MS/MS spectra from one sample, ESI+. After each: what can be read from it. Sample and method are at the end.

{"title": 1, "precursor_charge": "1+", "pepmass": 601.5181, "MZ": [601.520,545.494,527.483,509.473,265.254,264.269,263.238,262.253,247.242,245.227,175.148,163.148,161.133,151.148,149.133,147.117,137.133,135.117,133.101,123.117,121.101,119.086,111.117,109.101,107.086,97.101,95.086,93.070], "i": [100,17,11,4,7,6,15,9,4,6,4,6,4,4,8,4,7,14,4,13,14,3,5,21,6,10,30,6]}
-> Best ion formula, uncertain: C39H69O4+. It comes off at 58.3 min.
Annotated peaks: 601.520: C39H69O4+ precursor; 545.494: C36H65O3+ loss of C3H4O; 527.483: C36H63O2+ loss of C3H6O2; 509.473: C36H61O+ loss of C3H8O3; 263.238: C18H31O+; 247.242: C18H31+; 245.227: C18H29+; 175.148: C13H19+; 163.148: C12H19+; 161.133: C12H17+; 151.148: C11H19+; 149.133: C11H17+; 147.117: C11H15+; 137.133: C10H17+; 135.117: C10H15+; 133.101: C10H13+; 123.117: C9H15+; 121.101: C9H13+; 119.086: C9H11+; 111.117: C8H15+; 109.101: C8H13+; 107.086: C8H11+; 97.101: C7H13+; 95.086: C7H11+; 93.070: C7H9+

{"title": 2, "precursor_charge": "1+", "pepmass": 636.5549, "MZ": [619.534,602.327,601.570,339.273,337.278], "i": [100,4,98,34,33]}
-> Best ion formula, uncertain: C39H74NO5+. It comes off at 58.3 min.

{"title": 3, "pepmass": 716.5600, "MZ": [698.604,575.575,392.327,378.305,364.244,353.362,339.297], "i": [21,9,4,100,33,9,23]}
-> The ion is C40H79NO7P+. A better scan would help confirm this. It comes off at 58.6 min.
Annotated peaks: 575.575: C39H75O2+

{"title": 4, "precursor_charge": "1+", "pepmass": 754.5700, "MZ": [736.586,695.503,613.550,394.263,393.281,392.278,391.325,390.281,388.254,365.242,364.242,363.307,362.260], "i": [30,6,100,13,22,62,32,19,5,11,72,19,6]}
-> Lipid PE O-38:4 (C43H80NO7P, [M+H]+); chains and positions are not fixed. A better scan would help confirm this. It comes off at 58.5 min.
Annotated peaks: 695.503: C40H72O7P+ loss of C3H9N; 394.263: C23H39O3P+•; 391.325: C28H41N+•; 390.281: C27H36NO+

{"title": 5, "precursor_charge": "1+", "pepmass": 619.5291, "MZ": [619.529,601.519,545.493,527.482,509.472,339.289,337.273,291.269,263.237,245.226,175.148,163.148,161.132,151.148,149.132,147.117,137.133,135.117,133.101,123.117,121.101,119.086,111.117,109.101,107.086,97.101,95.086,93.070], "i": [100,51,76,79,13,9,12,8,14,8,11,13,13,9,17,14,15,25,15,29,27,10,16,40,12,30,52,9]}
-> Likely formula C39H70O5 ([M+H]+, ion C39H71O5+). It comes off at 58.4 min.
Annotated peaks: 619.529: C39H71O5+ precursor; 601.519: C39H69O4+ loss of H2O; 545.493: C36H65O3+ loss of C3H6O2; 527.482: C36H63O2+ loss of C3H8O3; 509.472: C36H61O+; 339.289: C21H39O3+; 337.273: C21H37O3+; 291.269: C20H35O+; 263.237: C18H31O+; 245.226: C18H29+; 175.148: C13H19+; 163.148: C12H19+; 161.132: C12H17+; 151.148: C11H19+; 149.132: C11H17+; 147.117: C11H15+; 137.133: C10H17+; 135.117: C10H15+; 133.101: C10H13+; 123.117: C9H15+; 121.101: C9H13+; 119.086: C9H11+; 111.117: C8H15+; 109.101: C8H13+; 107.086: C8H11+; 97.101: C7H13+; 95.086: C7H11+; 93.070: C7H9+

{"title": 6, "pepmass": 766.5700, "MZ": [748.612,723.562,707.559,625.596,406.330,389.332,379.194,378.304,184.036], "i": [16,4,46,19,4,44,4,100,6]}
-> The ion is C44H81NO7P+. A better scan would help confirm this. It comes off at 58.1 min.
Annotated peaks: 707.559: C42H78NO5P+•; 184.036: C4H11NO5P+

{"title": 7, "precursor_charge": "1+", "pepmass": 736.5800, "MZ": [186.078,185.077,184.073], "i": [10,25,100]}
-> A weak lead: PC O-32:0;O, C40H82NO8P, [M+H]+. It comes off at 58.3 min.
Annotated peaks: 184.073: C5H15NO4P+

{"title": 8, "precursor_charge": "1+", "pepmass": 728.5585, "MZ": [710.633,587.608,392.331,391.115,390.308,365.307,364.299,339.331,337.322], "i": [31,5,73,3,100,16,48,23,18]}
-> Best ion formula, uncertain: C41H79NO7P+. A better scan would help confirm this. It comes off at 58.5 min.

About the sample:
Sample origin: Mus musculus
MS platform: LTQ Orbitrap Velos
Treatment: mock infection (PBS)
Time: 4 days
Material: lung
Method: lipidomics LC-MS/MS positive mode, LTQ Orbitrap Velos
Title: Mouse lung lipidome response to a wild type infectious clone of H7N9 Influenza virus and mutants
